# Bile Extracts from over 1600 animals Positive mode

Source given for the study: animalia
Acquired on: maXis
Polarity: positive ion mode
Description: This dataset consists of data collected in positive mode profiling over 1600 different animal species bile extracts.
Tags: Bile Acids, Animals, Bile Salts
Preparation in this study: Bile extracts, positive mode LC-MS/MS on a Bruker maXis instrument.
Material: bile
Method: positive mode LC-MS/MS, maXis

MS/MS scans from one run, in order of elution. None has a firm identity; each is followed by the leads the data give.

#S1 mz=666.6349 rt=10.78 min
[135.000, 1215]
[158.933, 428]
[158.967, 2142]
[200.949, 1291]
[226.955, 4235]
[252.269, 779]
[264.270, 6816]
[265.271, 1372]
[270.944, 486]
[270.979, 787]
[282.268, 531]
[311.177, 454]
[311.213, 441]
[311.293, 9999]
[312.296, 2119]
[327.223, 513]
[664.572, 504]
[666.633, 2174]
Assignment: A weak lead: Cer 42:1;O3, C42H83NO4, [M+H]+. Estimated probability 0.59.
Annotated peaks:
- m/z 666.633 C42H84NO4+ (precursor)
- m/z 311.293 C20H39O2+
- m/z 264.270 C18H34N+
- m/z 252.269 C17H34N+

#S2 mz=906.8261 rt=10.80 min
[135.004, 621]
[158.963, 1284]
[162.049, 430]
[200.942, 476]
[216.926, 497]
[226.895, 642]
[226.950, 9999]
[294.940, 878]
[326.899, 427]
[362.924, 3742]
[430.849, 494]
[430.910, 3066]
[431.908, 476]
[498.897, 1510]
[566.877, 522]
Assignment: Reads as salt cluster ion (C13H13O26Na14+). Estimated probability 0.90.

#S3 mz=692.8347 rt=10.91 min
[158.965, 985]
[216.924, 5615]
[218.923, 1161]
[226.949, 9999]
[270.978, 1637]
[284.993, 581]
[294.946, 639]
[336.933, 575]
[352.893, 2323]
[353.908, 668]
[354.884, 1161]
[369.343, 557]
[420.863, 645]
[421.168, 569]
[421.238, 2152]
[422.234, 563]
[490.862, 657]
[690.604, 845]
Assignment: Reads as inorganic or metal-containing ion. This scan alone may not settle the call. Estimated probability 0.78.

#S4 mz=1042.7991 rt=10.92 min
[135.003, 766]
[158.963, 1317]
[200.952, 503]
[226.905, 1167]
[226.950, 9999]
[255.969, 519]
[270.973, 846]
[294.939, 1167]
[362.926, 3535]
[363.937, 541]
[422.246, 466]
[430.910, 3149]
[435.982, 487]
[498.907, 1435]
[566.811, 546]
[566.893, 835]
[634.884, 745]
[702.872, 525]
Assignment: Reads as salt cluster ion (C15H11O26F6Na14+). Estimated probability 0.94.

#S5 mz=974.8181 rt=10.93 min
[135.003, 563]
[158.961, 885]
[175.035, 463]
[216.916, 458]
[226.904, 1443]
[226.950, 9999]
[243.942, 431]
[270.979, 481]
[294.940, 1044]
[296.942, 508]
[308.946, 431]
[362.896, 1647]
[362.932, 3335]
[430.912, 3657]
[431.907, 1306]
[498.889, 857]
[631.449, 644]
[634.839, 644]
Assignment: Best ion formula, uncertain: C63H108NO6+. This scan alone may not settle the call. Much of the strong signal is not assigned to this ion.

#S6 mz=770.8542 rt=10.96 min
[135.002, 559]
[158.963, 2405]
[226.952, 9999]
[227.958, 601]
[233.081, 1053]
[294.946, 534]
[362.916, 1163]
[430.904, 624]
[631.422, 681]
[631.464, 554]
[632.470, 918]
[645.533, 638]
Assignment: Reads as salt cluster ion (C11H7O18F6Na10+). This scan alone may not settle the call. Estimated probability 0.87.

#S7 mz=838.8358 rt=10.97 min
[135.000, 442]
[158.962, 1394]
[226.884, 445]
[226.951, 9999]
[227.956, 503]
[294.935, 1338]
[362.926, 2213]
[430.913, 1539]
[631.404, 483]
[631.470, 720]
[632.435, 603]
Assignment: Reads as salt cluster ion (C12H8O20F6Na11+). Estimated probability 0.89.

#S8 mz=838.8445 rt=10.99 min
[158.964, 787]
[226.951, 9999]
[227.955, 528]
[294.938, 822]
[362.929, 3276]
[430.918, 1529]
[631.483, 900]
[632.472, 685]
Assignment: Reads as salt cluster ion (C12H8O20F6Na11+). Estimated probability 0.89.

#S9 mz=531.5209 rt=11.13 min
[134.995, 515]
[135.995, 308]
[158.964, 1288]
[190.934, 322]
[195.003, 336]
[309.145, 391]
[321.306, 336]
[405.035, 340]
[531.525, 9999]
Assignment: Best ion formula, uncertain: C33H68N2NaO+. Another ion of the same compound would help confirm this.

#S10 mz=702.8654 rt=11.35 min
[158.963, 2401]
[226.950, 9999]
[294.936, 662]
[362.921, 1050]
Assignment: Reads as salt cluster ion (C10O10F15Na6+). Estimated probability 0.64.

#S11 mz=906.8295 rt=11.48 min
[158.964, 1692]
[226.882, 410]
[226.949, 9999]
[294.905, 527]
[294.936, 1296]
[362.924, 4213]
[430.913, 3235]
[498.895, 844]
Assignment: Reads as salt cluster ion (C13H13O26Na14+). This scan alone may not settle the call. Estimated probability 0.82.

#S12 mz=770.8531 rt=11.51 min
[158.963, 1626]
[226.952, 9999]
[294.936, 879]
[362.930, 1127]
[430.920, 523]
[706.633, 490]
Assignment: Reads as salt cluster ion (C11H7O18F6Na10+). Estimated probability 0.90.

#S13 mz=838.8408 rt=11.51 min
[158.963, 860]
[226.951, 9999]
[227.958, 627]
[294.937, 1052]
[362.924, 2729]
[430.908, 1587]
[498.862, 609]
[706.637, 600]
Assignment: Reads as salt cluster ion (C12H8O20F6Na11+). Estimated probability 0.89.

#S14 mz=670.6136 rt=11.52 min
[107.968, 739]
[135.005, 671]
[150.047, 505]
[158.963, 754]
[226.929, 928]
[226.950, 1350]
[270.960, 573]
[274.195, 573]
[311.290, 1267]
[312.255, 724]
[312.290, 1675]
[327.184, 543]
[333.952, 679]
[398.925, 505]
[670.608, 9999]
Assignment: Best ion formula, uncertain: C44H80NO3+. This scan alone may not settle the call.

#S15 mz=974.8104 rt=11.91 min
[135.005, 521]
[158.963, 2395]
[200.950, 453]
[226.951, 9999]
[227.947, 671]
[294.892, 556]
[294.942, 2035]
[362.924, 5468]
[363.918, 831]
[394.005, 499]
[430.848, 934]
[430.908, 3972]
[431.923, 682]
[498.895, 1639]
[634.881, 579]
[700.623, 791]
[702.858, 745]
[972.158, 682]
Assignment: Reads as salt cluster ion (C14H14O28Na15+). Estimated probability 0.65.

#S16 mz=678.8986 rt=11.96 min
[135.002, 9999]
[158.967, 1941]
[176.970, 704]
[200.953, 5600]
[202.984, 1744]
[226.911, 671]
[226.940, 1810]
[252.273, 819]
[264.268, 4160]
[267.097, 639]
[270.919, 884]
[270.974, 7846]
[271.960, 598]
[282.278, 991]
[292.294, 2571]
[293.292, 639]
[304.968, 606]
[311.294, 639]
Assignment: Reads as inorganic or metal-containing ion. This scan alone may not settle the call. Estimated probability 0.78.

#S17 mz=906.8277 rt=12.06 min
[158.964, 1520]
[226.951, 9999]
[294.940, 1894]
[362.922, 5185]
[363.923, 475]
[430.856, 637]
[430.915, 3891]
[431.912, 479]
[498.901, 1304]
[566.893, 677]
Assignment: Reads as salt cluster ion (C13H13O26Na14+). Estimated probability 0.90.

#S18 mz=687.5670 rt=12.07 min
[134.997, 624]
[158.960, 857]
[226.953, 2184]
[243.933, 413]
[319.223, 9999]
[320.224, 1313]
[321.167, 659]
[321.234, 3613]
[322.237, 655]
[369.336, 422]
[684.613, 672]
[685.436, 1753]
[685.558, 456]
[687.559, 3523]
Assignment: Likely the lipid CE 18:2;O (C45H76O3, [M+Na]+). This scan alone may not settle the call. Estimated probability 0.75.
Annotated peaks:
- m/z 687.559 C45H76NaO3+ (precursor)
- m/z 369.336 C23H45O3+
- m/z 319.223 C18H32NaO3+

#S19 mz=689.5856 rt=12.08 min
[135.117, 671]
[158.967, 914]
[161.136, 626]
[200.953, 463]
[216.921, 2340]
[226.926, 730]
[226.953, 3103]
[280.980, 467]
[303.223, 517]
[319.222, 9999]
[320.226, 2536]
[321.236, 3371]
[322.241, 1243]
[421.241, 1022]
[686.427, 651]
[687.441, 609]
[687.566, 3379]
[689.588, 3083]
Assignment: Best ion formula, uncertain: C45H78NaO3+. This scan alone may not settle the call.

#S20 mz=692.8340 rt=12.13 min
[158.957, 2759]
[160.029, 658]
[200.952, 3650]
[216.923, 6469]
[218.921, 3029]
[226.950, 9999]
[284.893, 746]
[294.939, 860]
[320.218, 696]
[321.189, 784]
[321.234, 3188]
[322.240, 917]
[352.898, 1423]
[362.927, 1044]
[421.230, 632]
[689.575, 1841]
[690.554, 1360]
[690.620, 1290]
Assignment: Reads as inorganic or metal-containing ion. This scan alone may not settle the call. Estimated probability 0.78.

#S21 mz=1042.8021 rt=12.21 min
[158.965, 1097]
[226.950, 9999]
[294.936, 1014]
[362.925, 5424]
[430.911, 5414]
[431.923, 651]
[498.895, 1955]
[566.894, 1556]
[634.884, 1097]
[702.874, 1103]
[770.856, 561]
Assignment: Reads as salt cluster ion (C15H11O26F6Na14+). Estimated probability 0.94.

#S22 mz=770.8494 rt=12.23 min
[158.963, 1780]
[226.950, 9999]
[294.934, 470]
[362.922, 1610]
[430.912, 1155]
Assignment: Reads as salt cluster ion (C11H7O18F6Na10+). This scan alone may not settle the call. Estimated probability 0.88.

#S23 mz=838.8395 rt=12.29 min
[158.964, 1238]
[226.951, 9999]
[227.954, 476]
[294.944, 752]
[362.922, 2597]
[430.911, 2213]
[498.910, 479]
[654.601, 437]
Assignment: Reads as salt cluster ion (C12H8O20F6Na11+). Estimated probability 0.89.

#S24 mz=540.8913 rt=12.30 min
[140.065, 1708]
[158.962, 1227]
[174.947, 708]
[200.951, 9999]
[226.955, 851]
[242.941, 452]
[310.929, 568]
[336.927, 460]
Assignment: Reads as inorganic or metal-containing ion. Estimated probability 0.80.

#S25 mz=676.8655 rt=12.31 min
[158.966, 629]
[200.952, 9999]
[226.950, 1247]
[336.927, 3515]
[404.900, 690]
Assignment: Reads as inorganic or metal-containing ion. Estimated probability 0.80.
